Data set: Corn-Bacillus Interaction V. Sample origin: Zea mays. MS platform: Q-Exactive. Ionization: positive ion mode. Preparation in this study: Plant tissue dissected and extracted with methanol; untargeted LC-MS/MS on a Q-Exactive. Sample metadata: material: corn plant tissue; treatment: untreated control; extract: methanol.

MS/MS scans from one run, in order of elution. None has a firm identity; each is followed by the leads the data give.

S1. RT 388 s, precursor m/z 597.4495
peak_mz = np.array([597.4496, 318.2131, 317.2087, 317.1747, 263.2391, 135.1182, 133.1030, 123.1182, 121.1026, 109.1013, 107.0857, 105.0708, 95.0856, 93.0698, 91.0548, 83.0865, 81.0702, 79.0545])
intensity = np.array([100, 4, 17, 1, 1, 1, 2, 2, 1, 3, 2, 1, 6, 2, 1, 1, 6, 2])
ion = ["precursor", "", "C18H30NaO3+", "", "", "", "", "", "", "C8H13+", "C8H11+", "C8H9+", "C7H11+", "C7H9+", "C7H7+", "C6H11+", "C6H9+", "C6H7+"]
ID: Best ion formula, uncertain: C36H62NaO5+. (p = 0.51).
Candidates for C36H62O5 [M+Na]+, with the chance of each: CCCCCC=CCC=CCCCCCCCC(=O)OOOC(=O)CCCCCCCC=CCC=CCCCCC 18% | CCC=CCC=CCC(O)CCCCCCCCC(=O)OC(CC=CCC=CCC)CCCCCCCCC(=O)O 5% | none of these 77%

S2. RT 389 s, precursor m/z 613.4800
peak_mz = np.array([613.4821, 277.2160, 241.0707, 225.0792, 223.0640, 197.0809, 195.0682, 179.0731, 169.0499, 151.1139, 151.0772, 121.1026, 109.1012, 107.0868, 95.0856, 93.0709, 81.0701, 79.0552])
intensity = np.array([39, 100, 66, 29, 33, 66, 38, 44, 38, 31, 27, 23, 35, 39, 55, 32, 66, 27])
ion = ["precursor", "C18H29O2+", "", "", "", "C10H13O4+", "", "", "C8H9O4+", "", "", "", "C8H13+", "", "C7H11+", "C7H9+", "C6H9+", "C6H7+"]
ID: Best ion formula, uncertain: C39H65O5+.

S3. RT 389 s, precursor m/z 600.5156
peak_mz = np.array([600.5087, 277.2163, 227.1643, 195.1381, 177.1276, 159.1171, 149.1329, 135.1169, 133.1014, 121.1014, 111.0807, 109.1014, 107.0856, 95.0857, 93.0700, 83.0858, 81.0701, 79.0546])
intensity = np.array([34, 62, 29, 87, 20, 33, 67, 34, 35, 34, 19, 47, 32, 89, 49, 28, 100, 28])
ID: Low-mass fragments fit 159.1171 C12H15+, 149.1329 C11H17+, 135.1169 C10H15+, 133.1014 C10H13+, 121.1014 C9H13+, 109.1014 C8H13+, 107.0856 C8H11+, 95.0857 C7H11+, 93.0700 C7H9+, 83.0858 C6H11+, 81.0701 C6H9+, 79.0546 C6H7+.

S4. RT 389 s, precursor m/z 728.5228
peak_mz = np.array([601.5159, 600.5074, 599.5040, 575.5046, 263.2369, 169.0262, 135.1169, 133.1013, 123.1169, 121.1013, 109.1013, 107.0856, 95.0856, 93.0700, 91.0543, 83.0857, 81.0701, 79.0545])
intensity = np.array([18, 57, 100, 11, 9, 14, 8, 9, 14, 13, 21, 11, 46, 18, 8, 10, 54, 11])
ion = ["C39H69O4+", "", "C39H67O4+", "C37H67O4+", "C18H31O+", "C4H10O5P+", "C10H15+", "C10H13+", "C9H15+", "C9H13+", "C8H13+", "C8H11+", "C7H11+", "C7H9+", "C7H7+", "C6H11+", "C6H9+", "C6H7+"]
ID: Likely CCCCCC=CCC=CCCCCCCCC(=O)OCC(COP(=O)(O)OC)OC(=O)CCCCCCCC=CCC=CCCCCC or a close isomer (C40H71O8P, [M+NH4]+). (p = 0.72).
Candidates for C40H71O8P [M+NH4]+, with the chance of each: CCCCCC=CCC=CCCCCCCCC(=O)OCC(COP(=O)(O)OC)OC(=O)CCCCCCCC=CCC=CCCCCC 72% | CCC=CCC=CCC=CCCCCCCCCCC(=O)OC(COC(=O)CCCCCCCC=CCCCCCC)COP(=O)(O)OC 3% | none of these 25%

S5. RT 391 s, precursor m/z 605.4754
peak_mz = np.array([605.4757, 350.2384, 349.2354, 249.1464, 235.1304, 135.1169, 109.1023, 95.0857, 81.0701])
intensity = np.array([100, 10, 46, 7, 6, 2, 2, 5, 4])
ion = ["precursor", "", "C19H34NaO4+", "C13H22NaO3+", "C12H20NaO3+", "C10H15+", "C8H13+", "C7H11+", "C6H9+"]
ID: Likely formula C35H66O6 ([M+Na]+, ion C35H66NaO6+). (p = 0.86)

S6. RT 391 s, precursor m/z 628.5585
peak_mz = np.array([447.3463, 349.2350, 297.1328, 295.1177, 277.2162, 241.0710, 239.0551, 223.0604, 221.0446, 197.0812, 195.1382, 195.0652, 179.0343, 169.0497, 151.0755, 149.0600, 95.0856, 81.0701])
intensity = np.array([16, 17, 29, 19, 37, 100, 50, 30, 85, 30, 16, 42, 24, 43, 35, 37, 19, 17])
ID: Low-mass fragments fit 95.0856 C7H11+, 81.0701 C6H9+.

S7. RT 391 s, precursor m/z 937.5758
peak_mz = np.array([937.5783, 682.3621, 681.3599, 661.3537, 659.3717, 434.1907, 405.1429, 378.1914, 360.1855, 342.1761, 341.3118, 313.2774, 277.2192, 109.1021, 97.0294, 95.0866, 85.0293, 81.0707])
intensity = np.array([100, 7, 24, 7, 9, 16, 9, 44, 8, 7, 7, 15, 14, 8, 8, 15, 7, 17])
ion = ["precursor", "", "", "", "", "", "", "C19H32NaO4P+•", "", "", "", "", "", "C8H13+", "C5H5O2+", "C7H11+", "C4H5O2+", "C6H9+"]
ID: Tentatively the lipid PI 40:4 (C49H87O13P, [M+Na]+). A better scan would help confirm this. (p = 0.69)

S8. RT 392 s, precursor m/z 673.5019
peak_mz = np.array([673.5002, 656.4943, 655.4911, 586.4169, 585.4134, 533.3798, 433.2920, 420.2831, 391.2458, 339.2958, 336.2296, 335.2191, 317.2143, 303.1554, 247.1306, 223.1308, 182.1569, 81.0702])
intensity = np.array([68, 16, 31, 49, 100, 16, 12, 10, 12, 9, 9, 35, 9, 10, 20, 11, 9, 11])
ion = ["precursor", "", "C39H68NaO6+ (H2O lost)", "", "C34H58NaO6+ (C5H12O lost)", "C30H54NaO6+", "C24H42NaO5+", "", "", "", "", "C18H32NaO4+", "", "C16H24NaO4+", "C13H20NaO3+", "C11H20NaO3+", "", "C6H9+"]
ID: Best ion formula, uncertain: C39H70NaO7+.

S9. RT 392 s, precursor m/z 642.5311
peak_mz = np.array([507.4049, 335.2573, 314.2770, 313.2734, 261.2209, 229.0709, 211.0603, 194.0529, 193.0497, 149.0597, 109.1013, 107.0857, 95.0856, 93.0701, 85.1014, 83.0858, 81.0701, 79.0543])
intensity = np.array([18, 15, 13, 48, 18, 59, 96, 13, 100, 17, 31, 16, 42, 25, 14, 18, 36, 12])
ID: Low-mass fragments fit 109.1013 C8H13+, 107.0857 C8H11+, 95.0856 C7H11+, 93.0701 C7H9+, 85.1014 C6H13+, 83.0858 C6H11+, 81.0701 C6H9+, 79.0543 C6H7+.

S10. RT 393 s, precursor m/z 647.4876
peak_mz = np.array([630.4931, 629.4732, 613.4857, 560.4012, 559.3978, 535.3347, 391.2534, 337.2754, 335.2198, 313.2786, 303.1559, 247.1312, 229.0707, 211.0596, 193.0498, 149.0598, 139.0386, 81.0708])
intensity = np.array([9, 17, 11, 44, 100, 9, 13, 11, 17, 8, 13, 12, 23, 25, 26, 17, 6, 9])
ion = ["", "C37H66NaO6+ (H2O lost)", "", "", "C32H56NaO6+ (C5H12O lost)", "", "", "C21H37O3+", "C18H32NaO4+", "", "C16H24NaO4+", "C13H20NaO3+", "C10H13O6+", "C10H11O5+", "C10H9O4+", "C9H9O2+", "C7H7O3+", "C6H9+"]
ID: Best ion formula, uncertain: C37H68NaO7+. A better scan would help confirm this. (p = 0.72)

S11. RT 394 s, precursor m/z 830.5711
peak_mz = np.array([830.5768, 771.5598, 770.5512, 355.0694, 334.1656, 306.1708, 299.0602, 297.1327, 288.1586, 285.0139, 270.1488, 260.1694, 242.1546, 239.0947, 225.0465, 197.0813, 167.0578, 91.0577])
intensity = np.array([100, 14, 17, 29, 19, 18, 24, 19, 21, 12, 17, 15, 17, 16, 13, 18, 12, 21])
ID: Precursor loses C2H4O2 to 770.5512.

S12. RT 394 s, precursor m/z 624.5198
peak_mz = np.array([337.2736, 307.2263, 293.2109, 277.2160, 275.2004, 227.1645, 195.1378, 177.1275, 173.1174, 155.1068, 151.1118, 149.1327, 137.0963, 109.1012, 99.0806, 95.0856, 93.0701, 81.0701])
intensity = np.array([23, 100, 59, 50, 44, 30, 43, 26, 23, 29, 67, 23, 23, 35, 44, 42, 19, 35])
ion = ["C21H37O3+", "C19H31O3+", "C18H29O3+", "C18H29O2+", "C18H27O2+", "C13H23O3+", "C12H19O2+", "C12H17O+", "C9H17O3+", "C9H15O2+", "C10H15O+", "C11H17+", "C9H13O+", "C8H13+", "C6H11O+", "C7H11+", "C7H9+", "C6H9+"]
ID: Best ion formula, uncertain: C37H70NO6+. (p = 0.67).
Candidates for C37H66O6 [M+NH4]+, with the chance of each: CCCCCCCCC=CCCCCCCCC(=O)OC(C=CC(O)CCCCC)C(=O)CCCCCCCC(=O)OC (in silico) 10% | none of these 90%

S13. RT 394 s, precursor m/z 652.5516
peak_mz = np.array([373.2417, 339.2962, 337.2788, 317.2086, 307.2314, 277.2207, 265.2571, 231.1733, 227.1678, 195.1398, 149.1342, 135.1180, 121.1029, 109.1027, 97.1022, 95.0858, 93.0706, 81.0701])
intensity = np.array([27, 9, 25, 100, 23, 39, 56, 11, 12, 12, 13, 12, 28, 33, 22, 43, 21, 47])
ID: Best ion formula, uncertain: C39H74NO6+. A better scan would help confirm this.

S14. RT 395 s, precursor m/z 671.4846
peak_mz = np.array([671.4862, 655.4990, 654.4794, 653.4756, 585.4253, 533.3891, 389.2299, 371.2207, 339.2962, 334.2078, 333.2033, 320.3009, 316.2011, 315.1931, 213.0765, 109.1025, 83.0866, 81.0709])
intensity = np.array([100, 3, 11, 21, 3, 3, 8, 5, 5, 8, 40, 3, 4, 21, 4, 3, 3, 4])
ion = ["precursor", "", "", "C39H66NaO6+ (H2O lost)", "", "", "C21H34NaO5+", "C21H32NaO4+", "", "", "C18H30NaO4+", "", "C18H29NaO3+•", "C18H28NaO3+", "C10H13O5+", "", "C6H11+", "C6H9+"]
ID: Likely formula C39H68O7 ([M+Na]+, ion C39H68NaO7+). (p = 0.79)

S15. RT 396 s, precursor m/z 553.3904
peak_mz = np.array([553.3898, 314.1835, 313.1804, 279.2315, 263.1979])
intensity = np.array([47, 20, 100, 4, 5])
ion = ["precursor", "", "C15H30NaO3S+", "", "C15H28NaO2+"]
ID: Likely formula C30H58O5S ([M+Na]+, ion C30H58NaO5S+). (p = 0.71).
Candidates for C30H58O5S [M+Na]+, with the chance of each: Didodecyl 3,3'-sulphinylbispropionate, CCCCCCCCCCCCOC(=O)CC[S+]([O-])CCC(=O)OCCCCCCCCCCCC 37% | none of these 63%
